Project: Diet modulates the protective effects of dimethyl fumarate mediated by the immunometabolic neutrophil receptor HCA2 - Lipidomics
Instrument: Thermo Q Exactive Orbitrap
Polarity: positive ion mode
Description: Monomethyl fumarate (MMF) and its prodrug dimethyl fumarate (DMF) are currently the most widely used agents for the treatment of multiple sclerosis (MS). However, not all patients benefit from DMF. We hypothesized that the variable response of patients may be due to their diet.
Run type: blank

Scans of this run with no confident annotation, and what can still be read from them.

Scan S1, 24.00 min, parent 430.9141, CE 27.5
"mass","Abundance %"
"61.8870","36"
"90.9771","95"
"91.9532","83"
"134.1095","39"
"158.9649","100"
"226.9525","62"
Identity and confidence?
Reads as inorganic or metal-containing ion. Confidence 0.80.

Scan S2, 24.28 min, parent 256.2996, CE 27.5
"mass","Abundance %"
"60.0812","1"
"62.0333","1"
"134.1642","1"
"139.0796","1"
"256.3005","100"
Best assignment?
Ion formula C17H38N+; adduct and structure open.

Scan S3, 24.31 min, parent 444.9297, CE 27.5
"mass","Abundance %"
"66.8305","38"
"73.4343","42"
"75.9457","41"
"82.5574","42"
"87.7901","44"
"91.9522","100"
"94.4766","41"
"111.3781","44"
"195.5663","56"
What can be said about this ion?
Reads as inorganic or metal-containing ion. A better scan would help confirm this. Confidence 0.78.

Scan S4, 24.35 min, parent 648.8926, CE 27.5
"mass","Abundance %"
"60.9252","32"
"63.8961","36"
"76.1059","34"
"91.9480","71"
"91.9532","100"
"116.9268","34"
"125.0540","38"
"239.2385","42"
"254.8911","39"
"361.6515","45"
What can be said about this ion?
Reads as inorganic or metal-containing ion. Confidence 0.65.

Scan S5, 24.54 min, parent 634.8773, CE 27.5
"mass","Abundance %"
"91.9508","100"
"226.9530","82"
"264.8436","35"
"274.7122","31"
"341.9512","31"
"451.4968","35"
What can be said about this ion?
Reads as inorganic or metal-containing ion. Confidence 0.65.

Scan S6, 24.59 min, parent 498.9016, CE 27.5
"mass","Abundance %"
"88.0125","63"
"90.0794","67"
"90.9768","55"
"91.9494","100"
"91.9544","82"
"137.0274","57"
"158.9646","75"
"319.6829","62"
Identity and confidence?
Reads as inorganic or metal-containing ion. Confidence 0.65.

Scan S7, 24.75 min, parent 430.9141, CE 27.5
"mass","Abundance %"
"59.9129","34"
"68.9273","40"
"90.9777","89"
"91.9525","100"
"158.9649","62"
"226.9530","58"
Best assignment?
Reads as inorganic or metal-containing ion. Confidence 0.80.

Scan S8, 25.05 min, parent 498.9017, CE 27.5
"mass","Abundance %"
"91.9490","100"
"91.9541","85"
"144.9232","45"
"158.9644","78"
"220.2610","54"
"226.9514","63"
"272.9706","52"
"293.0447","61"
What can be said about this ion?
Reads as inorganic or metal-containing ion. Confidence 0.80.

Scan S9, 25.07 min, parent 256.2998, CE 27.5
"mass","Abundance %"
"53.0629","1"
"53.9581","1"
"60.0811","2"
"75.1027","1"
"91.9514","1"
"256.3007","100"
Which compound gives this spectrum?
Ion formula C17H38N+; adduct and structure open.

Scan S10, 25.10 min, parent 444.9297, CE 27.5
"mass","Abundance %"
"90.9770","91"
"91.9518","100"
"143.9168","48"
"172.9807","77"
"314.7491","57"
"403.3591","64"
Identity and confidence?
Reads as inorganic or metal-containing ion. Confidence 0.65.

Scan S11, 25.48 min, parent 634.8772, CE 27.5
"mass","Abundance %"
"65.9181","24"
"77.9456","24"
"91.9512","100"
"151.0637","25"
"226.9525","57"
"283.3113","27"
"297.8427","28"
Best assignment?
Reads as inorganic or metal-containing ion. Confidence 0.65.

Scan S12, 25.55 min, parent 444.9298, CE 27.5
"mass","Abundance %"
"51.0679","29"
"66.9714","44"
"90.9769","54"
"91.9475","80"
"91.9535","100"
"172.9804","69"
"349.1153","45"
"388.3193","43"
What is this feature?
Reads as inorganic or metal-containing ion. Confidence 0.80.

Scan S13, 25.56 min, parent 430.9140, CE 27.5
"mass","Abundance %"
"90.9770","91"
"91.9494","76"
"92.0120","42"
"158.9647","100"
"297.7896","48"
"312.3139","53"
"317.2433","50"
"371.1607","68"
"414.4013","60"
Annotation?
Reads as inorganic or metal-containing ion. A better scan would help confirm this. Confidence 0.78.

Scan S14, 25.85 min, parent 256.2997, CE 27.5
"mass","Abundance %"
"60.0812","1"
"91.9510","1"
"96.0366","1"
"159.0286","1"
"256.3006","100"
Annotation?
Ion formula C17H38N+; adduct and structure open.

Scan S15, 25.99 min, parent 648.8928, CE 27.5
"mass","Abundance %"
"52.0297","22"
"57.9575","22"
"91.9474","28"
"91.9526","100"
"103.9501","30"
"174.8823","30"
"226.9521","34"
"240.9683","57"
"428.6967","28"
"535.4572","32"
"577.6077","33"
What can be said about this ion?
Reads as inorganic or metal-containing ion. Confidence 0.65.

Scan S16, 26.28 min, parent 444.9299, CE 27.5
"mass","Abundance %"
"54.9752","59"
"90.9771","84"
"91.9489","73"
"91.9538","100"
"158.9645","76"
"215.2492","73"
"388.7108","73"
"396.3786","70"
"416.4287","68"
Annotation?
Reads as inorganic or metal-containing ion. Confidence 0.65.

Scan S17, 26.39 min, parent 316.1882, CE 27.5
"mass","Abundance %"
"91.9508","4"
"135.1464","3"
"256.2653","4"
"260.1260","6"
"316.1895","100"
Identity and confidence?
Best ion formula, uncertain: C17H27NNaO3+. A better scan would help confirm this.

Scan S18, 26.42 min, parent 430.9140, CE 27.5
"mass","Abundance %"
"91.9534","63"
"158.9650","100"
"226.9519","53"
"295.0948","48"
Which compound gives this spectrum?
Reads as inorganic or metal-containing ion. Confidence 0.65.

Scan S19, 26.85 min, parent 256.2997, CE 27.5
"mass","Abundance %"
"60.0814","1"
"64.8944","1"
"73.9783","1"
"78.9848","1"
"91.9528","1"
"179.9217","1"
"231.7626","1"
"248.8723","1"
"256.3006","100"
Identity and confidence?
Ion formula C17H38N+; adduct and structure open.

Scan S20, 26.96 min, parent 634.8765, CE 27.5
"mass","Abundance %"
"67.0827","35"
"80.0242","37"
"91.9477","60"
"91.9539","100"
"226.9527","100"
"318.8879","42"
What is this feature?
Reads as inorganic or metal-containing ion. Confidence 0.80.

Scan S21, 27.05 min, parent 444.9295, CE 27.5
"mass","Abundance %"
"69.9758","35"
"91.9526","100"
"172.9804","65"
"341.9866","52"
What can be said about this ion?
Reads as inorganic or metal-containing ion. Confidence 0.65.

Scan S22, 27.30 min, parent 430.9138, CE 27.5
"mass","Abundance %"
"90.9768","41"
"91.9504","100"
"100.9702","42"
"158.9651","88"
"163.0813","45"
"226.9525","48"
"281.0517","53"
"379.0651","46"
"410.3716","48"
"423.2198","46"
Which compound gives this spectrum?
Likely salt cluster ion: C6O6F9Na4+. A better scan would help confirm this. Confidence 0.92.

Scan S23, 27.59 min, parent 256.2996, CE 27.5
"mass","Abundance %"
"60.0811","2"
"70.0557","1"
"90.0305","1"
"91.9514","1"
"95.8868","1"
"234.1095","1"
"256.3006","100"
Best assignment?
Ion formula C17H38N+; adduct and structure open.

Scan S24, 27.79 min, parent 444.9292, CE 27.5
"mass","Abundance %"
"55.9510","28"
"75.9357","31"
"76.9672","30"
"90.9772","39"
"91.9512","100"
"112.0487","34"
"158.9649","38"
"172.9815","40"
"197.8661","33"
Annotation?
Reads as inorganic or metal-containing ion. Confidence 0.80.

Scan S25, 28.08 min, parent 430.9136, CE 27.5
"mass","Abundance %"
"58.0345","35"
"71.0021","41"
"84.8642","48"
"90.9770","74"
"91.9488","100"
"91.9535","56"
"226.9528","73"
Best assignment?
Reads as inorganic or metal-containing ion. A better scan would help confirm this. Confidence 0.78.
